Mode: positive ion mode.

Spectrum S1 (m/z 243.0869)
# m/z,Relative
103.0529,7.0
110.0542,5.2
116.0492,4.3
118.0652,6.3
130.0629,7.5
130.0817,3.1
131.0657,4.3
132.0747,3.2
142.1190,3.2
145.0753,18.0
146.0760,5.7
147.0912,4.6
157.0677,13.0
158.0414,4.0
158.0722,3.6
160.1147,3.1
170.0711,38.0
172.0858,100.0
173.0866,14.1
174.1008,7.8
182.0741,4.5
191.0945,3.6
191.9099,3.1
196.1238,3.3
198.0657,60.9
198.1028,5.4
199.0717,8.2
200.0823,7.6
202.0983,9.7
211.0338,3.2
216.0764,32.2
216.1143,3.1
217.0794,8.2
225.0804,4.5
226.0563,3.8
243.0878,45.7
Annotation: Neutral losses: HCN to 216.0764, CH3NO to 198.0657. By mass alone: 118.0652 C8H8N+. RT 257 s.

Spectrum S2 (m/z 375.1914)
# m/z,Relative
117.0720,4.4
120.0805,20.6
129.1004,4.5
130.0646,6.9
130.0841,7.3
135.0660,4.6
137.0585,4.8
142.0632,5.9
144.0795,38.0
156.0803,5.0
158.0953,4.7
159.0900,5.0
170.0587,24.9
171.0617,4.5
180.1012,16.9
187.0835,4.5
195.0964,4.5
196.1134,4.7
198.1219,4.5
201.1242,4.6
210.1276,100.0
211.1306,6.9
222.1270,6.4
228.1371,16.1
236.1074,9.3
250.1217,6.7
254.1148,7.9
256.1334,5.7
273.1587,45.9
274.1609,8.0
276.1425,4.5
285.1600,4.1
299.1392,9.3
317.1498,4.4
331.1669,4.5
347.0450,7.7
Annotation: Ion formula probably C15H27N4O7+. This spectrum alone may not be enough to confirm it. RT 258 s.
Peaks: 120.0805 = C8H10N+ | 135.0660 = C5H11O4+ | 180.1012 = C8H12N4O+• | 187.0835 = C6H11N4O3+ | 196.1134 = C14H14N+ | 201.1242 = C9H17N2O3+ | 254.1148 = C11H16N3O4+

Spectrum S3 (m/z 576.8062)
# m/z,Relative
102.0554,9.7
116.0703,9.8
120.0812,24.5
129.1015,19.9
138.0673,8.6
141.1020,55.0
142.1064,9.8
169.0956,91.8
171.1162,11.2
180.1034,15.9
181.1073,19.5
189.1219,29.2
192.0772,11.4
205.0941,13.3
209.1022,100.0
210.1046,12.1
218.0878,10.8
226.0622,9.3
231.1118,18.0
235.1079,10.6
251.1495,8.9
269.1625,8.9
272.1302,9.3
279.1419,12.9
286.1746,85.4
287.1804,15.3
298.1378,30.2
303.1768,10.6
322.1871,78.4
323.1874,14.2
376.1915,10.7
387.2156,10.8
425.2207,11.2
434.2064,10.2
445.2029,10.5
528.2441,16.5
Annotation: By mass alone: 120.0812 C8H10N+, 116.0703 C5H10NO2+, 102.0554 C4H8NO2+. RT 260 s.

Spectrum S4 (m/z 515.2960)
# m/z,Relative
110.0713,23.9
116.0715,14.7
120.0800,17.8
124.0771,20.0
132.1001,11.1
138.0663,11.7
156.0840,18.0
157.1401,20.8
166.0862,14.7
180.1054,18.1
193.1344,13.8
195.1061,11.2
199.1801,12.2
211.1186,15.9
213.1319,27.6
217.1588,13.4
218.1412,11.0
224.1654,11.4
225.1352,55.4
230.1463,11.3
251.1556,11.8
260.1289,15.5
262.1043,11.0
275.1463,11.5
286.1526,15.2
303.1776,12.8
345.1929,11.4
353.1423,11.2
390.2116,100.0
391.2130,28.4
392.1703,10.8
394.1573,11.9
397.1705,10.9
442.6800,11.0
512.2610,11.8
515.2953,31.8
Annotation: By mass alone: 138.0663 C6H8N3O+, 116.0715 C5H10NO2+, 110.0713 C5H8N3+. RT 260 s.

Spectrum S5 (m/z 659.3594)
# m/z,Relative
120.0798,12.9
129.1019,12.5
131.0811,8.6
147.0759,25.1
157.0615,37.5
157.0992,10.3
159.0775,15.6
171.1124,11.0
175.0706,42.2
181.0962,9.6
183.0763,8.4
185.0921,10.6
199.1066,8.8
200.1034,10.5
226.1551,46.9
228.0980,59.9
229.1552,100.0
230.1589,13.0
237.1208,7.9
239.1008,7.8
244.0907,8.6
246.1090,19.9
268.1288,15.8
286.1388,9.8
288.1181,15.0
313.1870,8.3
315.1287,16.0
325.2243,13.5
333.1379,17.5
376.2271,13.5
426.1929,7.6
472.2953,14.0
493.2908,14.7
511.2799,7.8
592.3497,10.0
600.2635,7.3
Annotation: By mass alone: 157.0615 C6H9N2O3+. RT 266 s.

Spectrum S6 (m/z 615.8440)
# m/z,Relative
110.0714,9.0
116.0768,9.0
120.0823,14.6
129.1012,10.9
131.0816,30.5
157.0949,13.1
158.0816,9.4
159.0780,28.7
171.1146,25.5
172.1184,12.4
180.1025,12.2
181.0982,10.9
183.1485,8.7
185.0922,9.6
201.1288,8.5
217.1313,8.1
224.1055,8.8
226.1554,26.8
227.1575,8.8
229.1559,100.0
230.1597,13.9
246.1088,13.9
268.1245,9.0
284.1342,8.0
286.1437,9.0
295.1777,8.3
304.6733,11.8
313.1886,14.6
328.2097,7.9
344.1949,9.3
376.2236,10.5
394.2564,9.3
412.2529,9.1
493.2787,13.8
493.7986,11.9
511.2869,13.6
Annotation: By mass alone: 131.0816 C5H11N2O2+, 110.0714 C5H8N3+. RT 267 s.

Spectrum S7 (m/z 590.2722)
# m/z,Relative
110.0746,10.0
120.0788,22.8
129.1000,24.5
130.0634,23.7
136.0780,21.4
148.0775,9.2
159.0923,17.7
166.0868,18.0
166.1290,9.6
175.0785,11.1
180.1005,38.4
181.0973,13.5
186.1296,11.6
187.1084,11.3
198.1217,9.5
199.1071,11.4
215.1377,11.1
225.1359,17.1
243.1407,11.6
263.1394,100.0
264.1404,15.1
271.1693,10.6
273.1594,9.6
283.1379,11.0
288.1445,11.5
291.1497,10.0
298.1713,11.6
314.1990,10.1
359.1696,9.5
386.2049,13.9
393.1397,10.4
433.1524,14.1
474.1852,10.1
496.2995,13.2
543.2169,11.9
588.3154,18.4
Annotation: By mass alone: 159.0923 C10H11N2+. RT 268 s.

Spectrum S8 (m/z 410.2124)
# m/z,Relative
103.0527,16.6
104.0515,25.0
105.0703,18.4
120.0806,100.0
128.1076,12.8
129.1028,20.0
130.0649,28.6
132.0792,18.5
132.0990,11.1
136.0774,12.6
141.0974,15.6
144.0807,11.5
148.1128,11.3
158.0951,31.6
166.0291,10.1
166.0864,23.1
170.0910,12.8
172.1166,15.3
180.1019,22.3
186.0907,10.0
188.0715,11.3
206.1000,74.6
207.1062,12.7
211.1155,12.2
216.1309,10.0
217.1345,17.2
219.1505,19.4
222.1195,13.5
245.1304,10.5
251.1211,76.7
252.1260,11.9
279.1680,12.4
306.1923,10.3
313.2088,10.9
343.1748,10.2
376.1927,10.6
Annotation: Ion formula probably C20H32N3O4S+. A better scan would help confirm this. RT 269 s.
Peaks: 105.0703 = C8H9+ | 120.0806 = C8H10N+ | 128.1076 = C7H14NO+ | 129.1028 = C6H13N2O+ | 130.0649 = C9H8N+ | 144.0807 = C10H10N+ | 148.1128 = C10H14N+ | 166.0864 = C9H12NO2+ | 172.1166 = C9H18NS+ | 180.1019 = C10H14NO2+ | 188.0715 = C11H10NO2+ | 206.1000 = C12H16NS+ | 211.1155 = C12H19OS+ | 217.1345 = C13H17N2O+ | 219.1505 = C13H19N2O+ | 222.1195 = C12H18N2S+• | 245.1304 = C14H17N2O2+ | 251.1211 = C13H19N2OS+
Possible structures for C20H31N3O4S [M+H]+ (probability): Met-Phe-Leu, CSCCC(N)C(=O)NC(Cc1ccccc1)C(=O)NC(CC(C)C)C(=O)O, p=24% | Met-Phe-Ile, CCC(C)C(NC(=O)C(Cc1ccccc1)NC(=O)C(N)CCSC)C(=O)O, p=3% | other, p=73%

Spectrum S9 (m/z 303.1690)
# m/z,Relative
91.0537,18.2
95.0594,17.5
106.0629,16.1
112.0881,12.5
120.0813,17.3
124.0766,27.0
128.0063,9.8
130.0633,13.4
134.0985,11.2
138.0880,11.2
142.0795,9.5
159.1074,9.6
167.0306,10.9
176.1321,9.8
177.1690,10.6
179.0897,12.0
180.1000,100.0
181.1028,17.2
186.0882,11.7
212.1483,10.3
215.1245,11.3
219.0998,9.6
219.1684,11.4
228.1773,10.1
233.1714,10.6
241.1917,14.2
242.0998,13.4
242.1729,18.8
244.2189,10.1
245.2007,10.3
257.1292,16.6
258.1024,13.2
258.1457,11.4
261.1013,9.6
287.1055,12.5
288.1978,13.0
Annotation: Ion formula probably C15H24N2NaO3+. A better scan would help confirm this. RT 270 s.

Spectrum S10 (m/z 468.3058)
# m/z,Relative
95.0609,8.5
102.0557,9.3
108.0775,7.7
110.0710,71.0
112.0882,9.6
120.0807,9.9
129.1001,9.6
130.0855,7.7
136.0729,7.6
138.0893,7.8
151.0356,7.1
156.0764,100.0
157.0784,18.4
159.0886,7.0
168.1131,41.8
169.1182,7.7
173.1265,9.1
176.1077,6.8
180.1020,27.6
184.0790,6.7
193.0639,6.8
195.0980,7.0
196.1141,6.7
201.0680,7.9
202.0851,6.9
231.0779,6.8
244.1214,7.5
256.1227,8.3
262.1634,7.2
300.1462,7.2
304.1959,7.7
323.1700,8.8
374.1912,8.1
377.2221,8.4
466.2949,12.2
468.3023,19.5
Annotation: By mass alone: 168.1131 C8H14N3O+, 120.0807 C8H10N+, 110.0710 C5H8N3+, 102.0557 C4H8NO2+, 95.0609 C5H7N2+. RT 274 s.

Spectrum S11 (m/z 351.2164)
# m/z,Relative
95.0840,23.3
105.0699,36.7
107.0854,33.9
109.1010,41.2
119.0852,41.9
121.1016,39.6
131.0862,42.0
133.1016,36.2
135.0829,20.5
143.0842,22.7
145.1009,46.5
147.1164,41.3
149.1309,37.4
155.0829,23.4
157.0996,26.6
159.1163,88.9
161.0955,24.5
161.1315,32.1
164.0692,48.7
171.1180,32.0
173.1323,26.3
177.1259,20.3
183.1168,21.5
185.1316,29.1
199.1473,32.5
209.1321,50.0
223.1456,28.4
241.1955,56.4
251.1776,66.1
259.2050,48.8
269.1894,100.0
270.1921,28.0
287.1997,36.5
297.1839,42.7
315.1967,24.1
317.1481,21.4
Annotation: Ion formula probably C18H32NaO5+. This spectrum alone may not be enough to confirm it. RT 278 s.
Peaks: 105.0699 = C8H9+ | 107.0854 = C8H11+ | 109.1010 = C8H13+ | 119.0852 = C9H11+ | 121.1016 = C9H13+ | 131.0862 = C10H11+ | 133.1016 = C10H13+ | 145.1009 = C11H13+ | 171.1180 = C13H15+ | 173.1323 = C13H17+ | 177.1259 = C10H18NaO+ | 183.1168 = C14H15+ | 259.2050 = C16H28NaO+ | 287.1997 = C17H28NaO2+

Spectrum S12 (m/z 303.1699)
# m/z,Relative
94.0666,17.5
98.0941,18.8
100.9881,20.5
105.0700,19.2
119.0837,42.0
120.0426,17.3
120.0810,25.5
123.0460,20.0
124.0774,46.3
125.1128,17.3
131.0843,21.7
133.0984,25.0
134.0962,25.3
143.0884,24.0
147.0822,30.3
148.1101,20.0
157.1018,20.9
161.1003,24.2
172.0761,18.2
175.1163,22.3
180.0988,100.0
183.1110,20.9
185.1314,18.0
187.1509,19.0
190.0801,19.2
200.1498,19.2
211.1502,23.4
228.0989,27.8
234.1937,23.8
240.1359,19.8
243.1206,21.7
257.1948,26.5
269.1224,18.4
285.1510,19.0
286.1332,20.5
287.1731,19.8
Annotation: By mass alone: 157.1018 C12H13+, 134.0962 C9H12N+, 120.0810 C8H10N+, 105.0700 C8H9+. RT 281 s.

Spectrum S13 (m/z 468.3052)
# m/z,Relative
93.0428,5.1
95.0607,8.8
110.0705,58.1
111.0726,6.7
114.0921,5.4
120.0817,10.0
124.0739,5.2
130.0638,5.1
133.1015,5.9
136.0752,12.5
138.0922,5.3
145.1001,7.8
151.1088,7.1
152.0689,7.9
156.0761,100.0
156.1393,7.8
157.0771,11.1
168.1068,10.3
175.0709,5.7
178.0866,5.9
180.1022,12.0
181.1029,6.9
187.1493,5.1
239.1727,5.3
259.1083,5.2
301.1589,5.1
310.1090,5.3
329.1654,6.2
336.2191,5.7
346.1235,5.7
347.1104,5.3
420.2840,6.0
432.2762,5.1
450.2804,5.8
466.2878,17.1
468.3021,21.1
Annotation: By mass alone: 156.1393 C9H18NO+, 138.0922 C8H12NO+, 133.1015 C10H13+, 120.0817 C8H10N+, 114.0921 C6H12NO+, 95.0607 C5H7N2+. RT 282 s.

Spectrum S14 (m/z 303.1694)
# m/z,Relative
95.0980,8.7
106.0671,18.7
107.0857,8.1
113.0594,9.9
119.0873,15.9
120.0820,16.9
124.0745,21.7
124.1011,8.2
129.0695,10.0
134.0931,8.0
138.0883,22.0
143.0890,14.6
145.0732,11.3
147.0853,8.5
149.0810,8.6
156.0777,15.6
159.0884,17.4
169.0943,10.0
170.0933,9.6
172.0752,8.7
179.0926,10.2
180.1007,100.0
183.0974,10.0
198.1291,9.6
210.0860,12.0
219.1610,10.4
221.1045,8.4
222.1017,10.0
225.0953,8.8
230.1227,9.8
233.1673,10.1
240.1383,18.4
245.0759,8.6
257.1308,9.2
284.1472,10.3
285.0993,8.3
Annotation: By mass alone: 120.0820 C8H10N+, 107.0857 C8H11+. RT 283 s.

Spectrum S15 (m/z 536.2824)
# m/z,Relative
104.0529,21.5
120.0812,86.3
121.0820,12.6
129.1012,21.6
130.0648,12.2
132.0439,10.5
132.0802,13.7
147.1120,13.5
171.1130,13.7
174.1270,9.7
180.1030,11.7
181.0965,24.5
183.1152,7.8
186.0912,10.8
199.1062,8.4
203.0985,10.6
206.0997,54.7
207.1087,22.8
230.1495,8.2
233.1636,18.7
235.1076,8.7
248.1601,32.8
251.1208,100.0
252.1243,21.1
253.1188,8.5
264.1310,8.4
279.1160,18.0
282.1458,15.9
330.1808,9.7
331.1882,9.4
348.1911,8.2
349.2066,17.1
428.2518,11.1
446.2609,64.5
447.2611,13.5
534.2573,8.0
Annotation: By mass alone: 130.0648 C9H8N+, 120.0812 C8H10N+. RT 284 s.

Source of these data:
Listed for the study as a whole: Homo sapiens, Rattus norvegicus
Instrument: maXis
Preparation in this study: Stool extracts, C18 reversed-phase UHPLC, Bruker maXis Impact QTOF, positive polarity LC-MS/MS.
Material: stool
Method: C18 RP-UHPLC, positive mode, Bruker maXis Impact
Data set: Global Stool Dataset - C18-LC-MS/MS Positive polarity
